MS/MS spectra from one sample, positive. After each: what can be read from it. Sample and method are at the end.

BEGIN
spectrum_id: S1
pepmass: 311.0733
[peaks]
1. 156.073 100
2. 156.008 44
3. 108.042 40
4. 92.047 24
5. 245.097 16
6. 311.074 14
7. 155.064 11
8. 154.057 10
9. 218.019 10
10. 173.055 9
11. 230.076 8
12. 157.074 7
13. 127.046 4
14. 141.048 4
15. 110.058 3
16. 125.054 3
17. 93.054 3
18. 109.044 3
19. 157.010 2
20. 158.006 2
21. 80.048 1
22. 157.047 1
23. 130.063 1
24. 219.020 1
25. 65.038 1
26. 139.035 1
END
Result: Small ions: 173.055 C6H9N2O4+. Ranked ion formulas (unconfirmed): C10H11N6O6+ 0.60. If right, neutral C10H10N6O6, [M+H]+. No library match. It comes off at 256 s.

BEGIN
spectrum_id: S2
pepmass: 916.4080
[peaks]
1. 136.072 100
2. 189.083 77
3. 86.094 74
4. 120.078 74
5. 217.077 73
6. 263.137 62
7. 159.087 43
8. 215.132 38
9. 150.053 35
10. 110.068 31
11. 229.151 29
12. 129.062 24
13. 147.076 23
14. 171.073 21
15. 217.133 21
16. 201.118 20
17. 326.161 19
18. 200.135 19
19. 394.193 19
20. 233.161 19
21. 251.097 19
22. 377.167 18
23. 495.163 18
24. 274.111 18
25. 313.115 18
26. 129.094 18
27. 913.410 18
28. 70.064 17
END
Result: Small ions: 147.076 C5H11N2O3+, 70.064 C4H8N+. Commonly read as 70.064 (proline immonium), though other structures fit. Formula: undetermined. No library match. It comes off at 270 s.

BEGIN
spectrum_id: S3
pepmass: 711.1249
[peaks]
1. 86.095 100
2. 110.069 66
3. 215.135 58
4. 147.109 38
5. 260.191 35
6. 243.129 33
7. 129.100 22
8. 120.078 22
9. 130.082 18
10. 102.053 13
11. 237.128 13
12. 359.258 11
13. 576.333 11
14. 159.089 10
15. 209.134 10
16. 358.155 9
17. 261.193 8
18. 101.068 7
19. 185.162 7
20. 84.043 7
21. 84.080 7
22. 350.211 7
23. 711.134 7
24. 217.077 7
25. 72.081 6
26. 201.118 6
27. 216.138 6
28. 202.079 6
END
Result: Small ions: 84.080 C5H10N+, 72.081 C4H10N+. Formula: undetermined. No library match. It comes off at 290 s.

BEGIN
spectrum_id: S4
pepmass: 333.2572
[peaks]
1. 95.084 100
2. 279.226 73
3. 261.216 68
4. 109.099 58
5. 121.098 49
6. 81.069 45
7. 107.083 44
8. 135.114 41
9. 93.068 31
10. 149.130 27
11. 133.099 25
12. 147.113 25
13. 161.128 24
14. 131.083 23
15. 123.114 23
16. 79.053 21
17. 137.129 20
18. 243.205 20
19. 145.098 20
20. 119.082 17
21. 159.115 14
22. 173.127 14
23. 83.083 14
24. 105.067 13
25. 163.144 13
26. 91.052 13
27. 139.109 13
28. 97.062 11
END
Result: Losses from the precursor: 3 H2O to 279.226. Small ions: 163.144 C7H19N2O2+, 161.128 C7H17N2O2+, 147.113 C6H15N2O2+. Formula: undetermined. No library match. It comes off at 295 s.

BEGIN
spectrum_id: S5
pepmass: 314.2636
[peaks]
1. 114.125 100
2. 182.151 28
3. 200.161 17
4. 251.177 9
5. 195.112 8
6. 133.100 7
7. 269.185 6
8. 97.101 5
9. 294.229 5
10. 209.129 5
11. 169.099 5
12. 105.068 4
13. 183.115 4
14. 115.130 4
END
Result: Small ions: 97.101 C7H13+. Formula: undetermined. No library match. It comes off at 298 s.

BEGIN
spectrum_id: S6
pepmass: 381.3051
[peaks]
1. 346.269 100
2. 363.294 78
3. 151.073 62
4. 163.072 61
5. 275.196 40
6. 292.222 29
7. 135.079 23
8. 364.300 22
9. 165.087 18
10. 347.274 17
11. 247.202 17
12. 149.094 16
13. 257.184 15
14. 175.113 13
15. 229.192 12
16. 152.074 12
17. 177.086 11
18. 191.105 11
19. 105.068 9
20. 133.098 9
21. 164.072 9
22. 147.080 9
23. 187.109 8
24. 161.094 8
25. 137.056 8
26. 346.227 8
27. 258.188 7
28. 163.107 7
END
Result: Losses from the precursor: H2O to 363.294. Small ions: 163.107 C6H15N2O3+. Formula: undetermined. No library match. It comes off at 314 s.

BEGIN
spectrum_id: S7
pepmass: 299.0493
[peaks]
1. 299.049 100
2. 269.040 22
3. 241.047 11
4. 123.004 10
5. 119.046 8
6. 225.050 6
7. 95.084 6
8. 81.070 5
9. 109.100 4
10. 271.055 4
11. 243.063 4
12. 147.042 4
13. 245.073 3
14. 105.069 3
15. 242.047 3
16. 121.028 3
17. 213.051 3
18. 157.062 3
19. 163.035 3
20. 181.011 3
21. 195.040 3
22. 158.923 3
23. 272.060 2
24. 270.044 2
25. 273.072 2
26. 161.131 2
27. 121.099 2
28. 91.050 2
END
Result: Losses from the precursor: CO to 271.055. Small ions: 81.070 C6H9+. Formula: undetermined. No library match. It comes off at 316 s.

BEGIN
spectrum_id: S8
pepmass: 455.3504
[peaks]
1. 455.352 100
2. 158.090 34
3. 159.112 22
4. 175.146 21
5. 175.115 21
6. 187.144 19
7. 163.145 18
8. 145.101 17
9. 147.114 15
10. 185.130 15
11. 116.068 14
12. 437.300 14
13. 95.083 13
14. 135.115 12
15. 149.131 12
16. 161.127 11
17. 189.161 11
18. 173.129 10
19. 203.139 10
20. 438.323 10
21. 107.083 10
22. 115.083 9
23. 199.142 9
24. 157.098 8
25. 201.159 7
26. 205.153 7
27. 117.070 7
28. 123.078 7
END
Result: Losses from the precursor: NH3 to 438.323. Small ions: 173.129 C8H17N2O2+, 145.101 C11H13+. Formula: undetermined. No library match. It comes off at 318 s.

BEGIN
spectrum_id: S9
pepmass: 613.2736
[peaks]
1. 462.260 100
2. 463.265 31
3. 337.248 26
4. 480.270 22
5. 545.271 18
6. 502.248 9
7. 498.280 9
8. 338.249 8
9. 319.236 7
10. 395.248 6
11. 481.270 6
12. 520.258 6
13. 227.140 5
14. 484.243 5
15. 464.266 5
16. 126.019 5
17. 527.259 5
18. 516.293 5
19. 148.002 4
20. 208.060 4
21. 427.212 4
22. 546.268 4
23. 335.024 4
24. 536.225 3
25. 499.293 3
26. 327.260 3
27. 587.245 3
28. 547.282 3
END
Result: Ranked ion formulas (unconfirmed): C30H42N2NaO10+ 0.11. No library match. It comes off at 332 s.

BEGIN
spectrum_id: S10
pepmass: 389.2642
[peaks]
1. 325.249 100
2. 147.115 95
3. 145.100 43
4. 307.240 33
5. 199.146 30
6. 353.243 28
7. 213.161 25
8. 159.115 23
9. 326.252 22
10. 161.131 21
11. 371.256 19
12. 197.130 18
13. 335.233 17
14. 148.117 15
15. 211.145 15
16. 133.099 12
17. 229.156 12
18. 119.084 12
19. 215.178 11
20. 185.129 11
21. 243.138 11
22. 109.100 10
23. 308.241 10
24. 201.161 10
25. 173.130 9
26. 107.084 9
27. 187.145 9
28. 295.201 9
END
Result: Losses from the precursor: 2 H2O to 353.243, 3 H2O to 335.233, CH2O2 + H2O to 325.249. Formula: undetermined. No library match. It comes off at 359 s.

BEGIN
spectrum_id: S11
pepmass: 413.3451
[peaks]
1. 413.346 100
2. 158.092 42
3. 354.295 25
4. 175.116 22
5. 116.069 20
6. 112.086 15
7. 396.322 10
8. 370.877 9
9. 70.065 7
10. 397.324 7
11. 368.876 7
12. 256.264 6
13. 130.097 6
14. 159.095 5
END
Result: Small ions: 158.092 C6H12N3O2+, 130.097 C5H12N3O+, 70.065 C4H8N+. Commonly read as 70.065 (proline immonium), though other structures fit. Formula: undetermined. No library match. It comes off at 388 s.

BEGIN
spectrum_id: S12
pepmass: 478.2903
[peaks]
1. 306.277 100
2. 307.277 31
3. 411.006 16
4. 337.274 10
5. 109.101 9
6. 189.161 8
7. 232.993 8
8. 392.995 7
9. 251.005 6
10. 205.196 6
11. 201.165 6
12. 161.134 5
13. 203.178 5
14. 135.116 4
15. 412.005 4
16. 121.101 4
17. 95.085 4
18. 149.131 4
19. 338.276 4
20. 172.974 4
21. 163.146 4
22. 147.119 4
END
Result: Ion formula probably C23H45NO7P+. This scan alone may not settle the call. It comes off at 389 s.

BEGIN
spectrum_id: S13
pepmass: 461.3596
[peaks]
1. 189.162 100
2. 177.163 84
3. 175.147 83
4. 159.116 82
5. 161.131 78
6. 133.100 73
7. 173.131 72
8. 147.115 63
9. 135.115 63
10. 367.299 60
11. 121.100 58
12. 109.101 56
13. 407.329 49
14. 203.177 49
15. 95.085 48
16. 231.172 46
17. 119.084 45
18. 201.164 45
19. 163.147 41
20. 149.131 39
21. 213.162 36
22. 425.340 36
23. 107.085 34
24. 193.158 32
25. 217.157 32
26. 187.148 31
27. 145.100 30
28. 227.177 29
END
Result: Losses from the precursor: 3 H2O to 407.329. Small ions: 145.100 C11H13+, 109.101 C8H13+. Formula: undetermined. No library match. It comes off at 394 s.

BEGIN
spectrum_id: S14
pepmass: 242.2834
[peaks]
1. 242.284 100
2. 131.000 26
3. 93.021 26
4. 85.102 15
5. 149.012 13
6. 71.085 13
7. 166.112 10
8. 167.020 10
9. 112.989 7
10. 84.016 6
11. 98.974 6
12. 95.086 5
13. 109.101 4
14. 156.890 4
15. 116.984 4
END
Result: Ion formula C16H36N+; adduct and structure open. It comes off at 406 s.

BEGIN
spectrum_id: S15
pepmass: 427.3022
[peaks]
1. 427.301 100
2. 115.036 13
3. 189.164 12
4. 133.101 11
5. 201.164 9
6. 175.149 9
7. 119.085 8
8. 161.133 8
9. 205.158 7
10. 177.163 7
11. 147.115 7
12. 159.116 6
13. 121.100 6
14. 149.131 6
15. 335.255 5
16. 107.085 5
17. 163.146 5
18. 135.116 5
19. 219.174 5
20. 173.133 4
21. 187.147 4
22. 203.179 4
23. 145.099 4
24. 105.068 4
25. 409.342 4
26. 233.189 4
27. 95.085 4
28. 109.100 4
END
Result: Small ions: 161.133 C12H17+, 159.116 C12H15+, 135.116 C10H15+, 133.101 C10H13+, 119.085 C9H11+, 107.085 C8H11+, 95.085 C7H11+. Formula: undetermined. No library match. It comes off at 406 s.

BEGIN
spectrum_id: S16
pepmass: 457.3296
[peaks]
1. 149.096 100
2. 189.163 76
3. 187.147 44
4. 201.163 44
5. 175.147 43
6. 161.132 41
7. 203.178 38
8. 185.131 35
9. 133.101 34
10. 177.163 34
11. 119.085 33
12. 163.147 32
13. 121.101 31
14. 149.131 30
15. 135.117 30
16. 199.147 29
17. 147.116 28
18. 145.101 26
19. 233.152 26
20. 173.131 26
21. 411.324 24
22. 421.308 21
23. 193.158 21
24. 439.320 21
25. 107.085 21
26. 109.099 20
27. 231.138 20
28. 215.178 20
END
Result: C29H45O4+; most likely C29H44O4 as [M+H]+. No structure assigned. It comes off at 407 s.
Peaks: 107.085 C8H11+ | 119.085 C9H11+ | 121.101 C9H13+ | 133.101 C10H13+ | 135.117 C10H15+ | 145.101 C11H13+ | 149.096 C10H13O+ | 161.132 C12H17+ | 163.147 C12H19+ | 175.147 C13H19+ | 177.163 C13H21+ | 187.147 C14H19+ | 189.163 C14H21+ | 193.158 C13H21O+ | 231.138 C15H19O2+ | 411.324 C28H43O2+ loss of CH2O2 | 421.308 C29H41O2+ loss of 2 H2O | 439.320 C29H43O3+ loss of H2O
Ranked candidates for C29H44O4 [M+H]+: 30-Norhederagenin, C=C1CCC2(C(=O)O)CCC3(C)C(=CCC4C5(C)CCC(O)C(C)(CO)C5CCC43C)C2C1: 9% | CC(C)=CCCC1=C2C(CC3(C)C2CC(O)C2C4(C)CCC(O)C(C)C4CCC23C)OC1=O: 4% | not listed: 87%

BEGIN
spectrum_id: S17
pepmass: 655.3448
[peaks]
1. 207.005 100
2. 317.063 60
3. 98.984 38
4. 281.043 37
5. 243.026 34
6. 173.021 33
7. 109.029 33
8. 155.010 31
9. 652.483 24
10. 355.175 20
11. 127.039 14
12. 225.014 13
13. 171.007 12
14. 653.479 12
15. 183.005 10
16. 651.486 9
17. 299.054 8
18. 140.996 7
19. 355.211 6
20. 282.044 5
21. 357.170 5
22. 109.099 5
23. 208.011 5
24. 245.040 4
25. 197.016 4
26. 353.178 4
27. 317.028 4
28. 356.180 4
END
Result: Tentatively the lipid PI 21:1 (C30H55O13P, [M+H]+). It comes off at 415 s.
Peaks: 98.984 H4O4P+ | 109.029 C6H5O2+ | 127.039 C6H7O3+ | 155.010 C3H8O5P+ | 173.021 C3H10O6P+ | 183.005 C4H8O6P+ | 207.005 C6H8O6P+ | 243.026 C6H12O8P+ | 281.043 C16H9O5+ | 299.054 C16H11O6+ | 317.063 C9H18O10P+ | 355.175 C18H27O7+ | 355.211 C19H31O6+ | 357.170 C21H25O5+

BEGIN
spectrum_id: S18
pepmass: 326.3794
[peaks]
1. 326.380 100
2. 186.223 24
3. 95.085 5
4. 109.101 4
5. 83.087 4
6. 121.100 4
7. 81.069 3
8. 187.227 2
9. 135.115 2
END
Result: Small ions: 121.100 C9H13+, 109.101 C8H13+. Formula: undetermined. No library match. It comes off at 448 s.

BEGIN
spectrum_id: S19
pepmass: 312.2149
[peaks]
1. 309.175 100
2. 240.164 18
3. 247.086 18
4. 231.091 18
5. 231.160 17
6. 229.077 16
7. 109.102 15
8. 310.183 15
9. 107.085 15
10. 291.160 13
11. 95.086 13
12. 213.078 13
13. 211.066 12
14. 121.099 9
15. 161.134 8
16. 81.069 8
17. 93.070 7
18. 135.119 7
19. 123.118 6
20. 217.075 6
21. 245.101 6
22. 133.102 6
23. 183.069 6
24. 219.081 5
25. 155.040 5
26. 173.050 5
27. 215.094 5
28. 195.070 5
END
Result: Small ions: 107.085 C8H11+, 93.070 C7H9+, 81.069 C6H9+. Formula: undetermined. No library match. It comes off at 449 s.

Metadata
Sample origin: Mus musculus
Acquired on: maXis
Preparation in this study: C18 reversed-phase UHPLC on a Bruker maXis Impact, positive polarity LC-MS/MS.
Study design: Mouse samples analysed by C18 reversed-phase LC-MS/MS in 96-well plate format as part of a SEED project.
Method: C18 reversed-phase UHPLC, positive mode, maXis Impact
Title: SEED - select analysis files
Tags: SEED
